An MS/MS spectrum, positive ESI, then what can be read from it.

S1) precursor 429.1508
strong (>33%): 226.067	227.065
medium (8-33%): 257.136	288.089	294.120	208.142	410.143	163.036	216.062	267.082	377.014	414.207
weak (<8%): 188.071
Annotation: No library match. Formula: undetermined. Retention time: 81 s.

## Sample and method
Species: Homo sapiens
MS platform: maXis
Preparation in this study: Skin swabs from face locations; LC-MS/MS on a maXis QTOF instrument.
Treatment: Colgate facial cleanser
Time: day 1, 8 hours after first use
Material: facial skin swab
Dataset: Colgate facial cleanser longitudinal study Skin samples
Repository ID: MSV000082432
